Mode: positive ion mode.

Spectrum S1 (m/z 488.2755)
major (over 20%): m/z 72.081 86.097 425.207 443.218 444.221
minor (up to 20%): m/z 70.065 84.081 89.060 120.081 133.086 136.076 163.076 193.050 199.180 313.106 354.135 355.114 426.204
Ranked ion formulas (unconfirmed): C26H38N3O6+ (score 0.14, explains 84%). Precursor loses C2H7N to 443.218. Small ions: 133.086 C6H13O3+, 120.081 C8H10N+, 89.060 C4H9O2+, 86.097 C5H12N+, 84.081 C5H10N+, 72.081 C4H10N+, 70.065 C4H8N+. RT = 2.6 min

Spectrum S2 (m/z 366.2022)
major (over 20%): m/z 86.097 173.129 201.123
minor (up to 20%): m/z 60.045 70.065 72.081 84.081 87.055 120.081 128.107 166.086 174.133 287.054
[M+H]+ of C18H27N3O5; a weak lead is Ser-Leu-Phe, CC(C)CC(NC(=O)C(N)CO)C(=O)NC(Cc1ccccc1)C(=O)O or something close to it. Likely class: Polypeptides. RT = 2.5 min.
Structure candidates for C18H27N3O5 [M+H]+, most likely first: Ser-Leu-Phe, CC(C)CC(NC(=O)C(N)CO)C(=O)NC(Cc1ccccc1)C(=O)O 0.26; Ser-Ile-Phe, CCC(C)C(NC(=O)C(N)CO)C(=O)NC(Cc1ccccc1)C(=O)O 0.07; not listed 0.67

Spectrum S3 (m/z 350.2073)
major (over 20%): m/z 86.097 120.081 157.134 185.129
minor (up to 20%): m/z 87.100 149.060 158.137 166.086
[M+H]+ of C18H27N3O4; a weak lead is Ala-Leu-Phe, CC(C)CC(NC(=O)C(C)N)C(=O)NC(Cc1ccccc1)C(=O)O or something close to it. Likely class: Polypeptides. RT = 2.5 min.
Structure candidates for C18H27N3O4 [M+H]+, most likely first: Ala-Leu-Phe, CC(C)CC(NC(=O)C(C)N)C(=O)NC(Cc1ccccc1)C(=O)O 0.40; Ala-Ile-Phe, CCC(C)C(NC(=O)C(C)N)C(=O)NC(Cc1ccccc1)C(=O)O 0.04; Ala-Phe-Leu, CC(C)CC(NC(=O)C(Cc1ccccc1)NC(=O)C(C)N)C(=O)O 0.03; not listed 0.53

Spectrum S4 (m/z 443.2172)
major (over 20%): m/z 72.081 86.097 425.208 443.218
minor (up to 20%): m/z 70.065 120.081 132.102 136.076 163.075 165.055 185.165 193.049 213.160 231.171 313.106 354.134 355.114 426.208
Best ion formula, uncertain: C24H31N2O6+. RT = 2.6 min

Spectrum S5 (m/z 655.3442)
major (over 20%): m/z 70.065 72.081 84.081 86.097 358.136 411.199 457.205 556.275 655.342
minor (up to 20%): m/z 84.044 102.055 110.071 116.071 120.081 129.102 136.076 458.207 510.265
Best ion formula, uncertain: C31H48N6NaO8+. RT = 2.5 min

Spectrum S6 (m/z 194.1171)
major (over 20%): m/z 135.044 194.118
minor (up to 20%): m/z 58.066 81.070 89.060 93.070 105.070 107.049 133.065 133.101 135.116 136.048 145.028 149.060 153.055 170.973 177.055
Best ion formula, uncertain: C11H16NO2+. RT = 2.6 min.
Structure candidates for C11H16NO2 [M]+, most likely first: (4-carboxyphenyl)methyl-trimethylazanium, C[N+](C)(C)Cc1ccc(C(=O)O)cc1 0.16; not listed 0.84

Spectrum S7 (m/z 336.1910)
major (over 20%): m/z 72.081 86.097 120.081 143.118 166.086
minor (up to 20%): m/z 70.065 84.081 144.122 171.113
[M+H]+ of C17H25N3O4; a weak lead is Gly-Leu-Phe, CC(C)CC(NC(=O)CN)C(=O)NC(Cc1ccccc1)C(=O)O or something close to it. RT = 2.5 min.
Structure candidates for C17H25N3O4 [M+H]+, most likely first: Gly-Leu-Phe, CC(C)CC(NC(=O)CN)C(=O)NC(Cc1ccccc1)C(=O)O 0.29; Gly-Phe-Leu, CC(C)CC(NC(=O)C(Cc1ccccc1)NC(=O)CN)C(=O)O 0.05; Gly-Phe-Ile, CCC(C)C(NC(=O)C(Cc1ccccc1)NC(=O)CN)C(=O)O 0.05; Gly-Ile-Phe, CCC(C)C(NC(=O)CN)C(=O)NC(Cc1ccccc1)C(=O)O 0.05; not listed 0.56

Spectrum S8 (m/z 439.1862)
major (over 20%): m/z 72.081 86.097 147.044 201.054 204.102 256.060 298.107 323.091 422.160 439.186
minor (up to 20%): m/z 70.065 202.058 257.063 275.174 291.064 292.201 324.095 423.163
Likely formula C24H26N2O6 ([M+H]+, ion C24H27N2O6+). RT = 2.4 min

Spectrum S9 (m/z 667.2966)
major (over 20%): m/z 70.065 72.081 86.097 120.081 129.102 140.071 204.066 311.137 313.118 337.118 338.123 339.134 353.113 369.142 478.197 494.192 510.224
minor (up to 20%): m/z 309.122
Best ion formula, uncertain: C34H43N4O10+. This scan alone may not settle the call. RT = 2.6 min.
Structure candidates for C34H42N4O10 [M+H]+, most likely first: Cc1c(C=O)[nH]c(Cc2[nH]c3c(c2C)C(=O)C(C(=O)O)C3c2[nH]c(CC3NC(=O)C(C(O)CO)C3C)c(C)c2CCC(=O)O)c1CCO (in silico) 0.07; COC(=O)C1C(=O)C2=C(C)C(CC3NC(=O)C(C)=C3CCO)=NC2C1c1[nH]c(CC2NC(=O)C(C(O)CO)=C2C)c(C)c1CCC(=O)O 0.03; not listed 0.90

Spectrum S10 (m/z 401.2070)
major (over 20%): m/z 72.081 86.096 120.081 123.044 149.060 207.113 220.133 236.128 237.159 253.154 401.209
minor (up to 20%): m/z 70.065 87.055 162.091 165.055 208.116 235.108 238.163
Likely formula C22H28N2O5 ([M+H]+, ion C22H29N2O5+). RT = 2.6 min.
Structure candidates for C22H28N2O5 [M+H]+, most likely first: O=C(CCc1ccc(O)cc1)NCCCCNC(=O)CCc1ccc(O)c(O)c1 (in silico) 0.09; O=C(CCc1cccc(O)c1)NCCCCNC(=O)CCc1ccc(O)c(O)c1 (in silico) 0.03; not listed 0.88

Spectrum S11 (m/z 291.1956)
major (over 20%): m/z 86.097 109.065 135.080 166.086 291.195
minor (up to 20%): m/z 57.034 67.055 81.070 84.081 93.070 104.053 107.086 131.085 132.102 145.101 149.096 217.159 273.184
Small ions: 135.080 C9H11O+, 131.085 C10H11+, 109.065 C7H9O+, 107.086 C8H11+, 86.097 C5H12N+, 84.081 C5H10N+, 81.070 C6H9+, 67.055 C5H7+. RT = 2.6 min

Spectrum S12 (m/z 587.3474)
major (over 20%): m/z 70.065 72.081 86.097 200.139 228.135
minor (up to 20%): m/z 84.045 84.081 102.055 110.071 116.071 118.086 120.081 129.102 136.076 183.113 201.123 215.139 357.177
Small ions: 129.102 C6H13N2O+, 116.071 C5H10NO2+, 102.055 C4H8NO2+, 86.097 C5H12N+, 84.081 C5H10N+, 84.045 C4H6NO+, 72.081 C4H10N+, 70.065 C4H8N+. RT = 2.6 min

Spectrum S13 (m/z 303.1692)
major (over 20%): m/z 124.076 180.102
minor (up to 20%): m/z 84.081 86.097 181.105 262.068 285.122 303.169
Best ion formula, uncertain: C17H23N2O3+. RT = 2.6 min

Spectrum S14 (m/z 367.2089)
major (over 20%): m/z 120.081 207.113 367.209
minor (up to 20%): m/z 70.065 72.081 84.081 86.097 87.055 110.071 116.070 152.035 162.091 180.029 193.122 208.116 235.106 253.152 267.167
Ranked ion formulas (unconfirmed): C16H27N6O4+ (score 0.14, explains 97%). Small ions: 120.081 C8H10N+, 116.070 C5H10NO2+, 110.071 C5H8N3+, 87.055 C3H7N2O+, 86.097 C5H12N+, 84.081 C5H10N+, 72.081 C4H10N+, 70.065 C4H8N+. RT = 2.4 min

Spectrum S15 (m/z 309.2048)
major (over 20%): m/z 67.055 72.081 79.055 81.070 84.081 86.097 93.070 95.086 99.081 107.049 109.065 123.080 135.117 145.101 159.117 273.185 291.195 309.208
Precursor loses H2O to 291.195. Small ions: 123.080 C8H11O+, 109.065 C7H9O+, 99.081 C6H11O+, 93.070 C7H9+, 86.097 C5H12N+, 84.081 C5H10N+, 81.070 C6H9+, 79.055 C6H7+. RT = 2.5 min

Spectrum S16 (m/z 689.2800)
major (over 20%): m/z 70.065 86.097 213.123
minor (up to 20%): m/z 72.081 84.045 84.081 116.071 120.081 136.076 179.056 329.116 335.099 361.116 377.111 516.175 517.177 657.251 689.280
Small ions: 136.076 C8H10NO+, 120.081 C8H10N+, 116.071 C5H10NO2+, 86.097 C5H12N+, 84.081 C5H10N+, 72.081 C4H10N+, 70.065 C4H8N+. RT = 2.6 min

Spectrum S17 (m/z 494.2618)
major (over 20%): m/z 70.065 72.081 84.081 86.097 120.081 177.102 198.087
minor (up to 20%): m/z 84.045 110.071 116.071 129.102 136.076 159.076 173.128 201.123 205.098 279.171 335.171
Best ion formula, uncertain: C23H36N5O7+. RT = 2.5 min

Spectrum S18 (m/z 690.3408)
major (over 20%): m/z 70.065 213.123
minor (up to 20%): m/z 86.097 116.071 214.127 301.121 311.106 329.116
Likely formula C30H51N5O11S ([M+H]+, ion C30H52N5O11S+). RT = 2.6 min.
Structure candidates for C30H51N5O11S [M+H]+, most likely first: CSCCC(NCC(=O)C(O)C(O)C(O)CO)C(=O)NC(C)C(=O)NC(CC(C)C)C(=O)N1CCCC1C(=O)N1CCCC1C(=O)O (in silico) 0.20; not listed 0.80

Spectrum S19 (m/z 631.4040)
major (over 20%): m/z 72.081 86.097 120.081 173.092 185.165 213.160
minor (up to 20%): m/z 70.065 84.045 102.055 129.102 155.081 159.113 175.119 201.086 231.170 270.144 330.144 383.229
[M+H]+ of C29H54N6O9; a weak lead is CC(C)CC(N)C(=O)NC(C(=O)NC(C(=O)NC(C(=O)NC(CO)C(=O)NC(CC(C)C)C(=O)O)C(C)C)C(C)O)C(C)C or something close to it. RT = 2.6 min

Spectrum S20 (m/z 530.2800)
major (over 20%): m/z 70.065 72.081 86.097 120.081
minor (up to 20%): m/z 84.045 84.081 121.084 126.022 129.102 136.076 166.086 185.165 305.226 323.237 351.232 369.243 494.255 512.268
Precursor loses H2O to 512.268. Small ions: 136.076 C8H10NO+, 120.081 C8H10N+, 86.097 C5H12N+, 84.081 C5H10N+, 84.045 C4H6NO+, 72.081 C4H10N+, 70.065 C4H8N+. RT = 2.6 min

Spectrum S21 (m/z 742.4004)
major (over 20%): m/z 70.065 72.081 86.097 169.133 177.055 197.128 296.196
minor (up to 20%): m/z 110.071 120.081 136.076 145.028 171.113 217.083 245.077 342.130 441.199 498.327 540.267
Likely formula C33H55N7O12 ([M+H]+, ion C33H56N7O12+). This scan alone may not settle the call. RT = 2.6 min

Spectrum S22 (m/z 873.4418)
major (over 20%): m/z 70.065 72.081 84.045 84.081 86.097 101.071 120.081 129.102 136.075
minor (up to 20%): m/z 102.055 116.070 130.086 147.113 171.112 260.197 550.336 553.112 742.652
Small ions: 147.113 C6H15N2O2+, 120.081 C8H10N+, 101.071 C4H9N2O+, 86.097 C5H12N+, 84.081 C5H10N+, 84.045 C4H6NO+, 72.081 C4H10N+, 70.065 C4H8N+. RT = 2.5 min

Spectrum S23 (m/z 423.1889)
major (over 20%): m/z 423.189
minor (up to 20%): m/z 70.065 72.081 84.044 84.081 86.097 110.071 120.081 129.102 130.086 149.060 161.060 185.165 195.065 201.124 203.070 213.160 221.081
Likely formula C22H28N2O5 ([M+Na]+, ion C22H28N2NaO5+). This ion alone may not settle the call. RT = 2.6 min

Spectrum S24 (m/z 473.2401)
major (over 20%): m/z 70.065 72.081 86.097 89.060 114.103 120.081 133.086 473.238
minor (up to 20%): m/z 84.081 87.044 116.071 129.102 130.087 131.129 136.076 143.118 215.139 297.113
Likely formula C24H32N4O6 ([M+H]+, ion C24H33N4O6+). This scan alone may not settle the call. RT = 2.5 min

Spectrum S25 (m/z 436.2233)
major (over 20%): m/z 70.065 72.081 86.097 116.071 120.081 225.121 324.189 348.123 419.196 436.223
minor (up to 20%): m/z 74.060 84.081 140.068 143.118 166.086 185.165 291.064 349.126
Likely formula C25H29N3O4 ([M+H]+, ion C25H30N3O4+). RT = 2.5 min.
Structure candidates for C25H29N3O4 [M+H]+, most likely first: Cadabicine, O=C1C=Cc2ccc(O)c(c2)Oc2ccc(cc2)C=CC(=O)NCCCNCCCCN1 0.22; O=C1C=Cc2ccc(cc2)Oc2cc(ccc2O)C=CC(=O)NCCCNCCCCN1 (in silico) 0.06; not listed 0.72

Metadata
Sample origin: Mus musculus
Instrument: Q Exactive
Study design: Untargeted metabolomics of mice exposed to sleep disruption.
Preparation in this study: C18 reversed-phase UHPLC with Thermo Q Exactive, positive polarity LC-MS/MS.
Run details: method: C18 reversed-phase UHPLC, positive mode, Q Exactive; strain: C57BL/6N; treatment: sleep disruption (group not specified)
Study: ONR MouseStudy
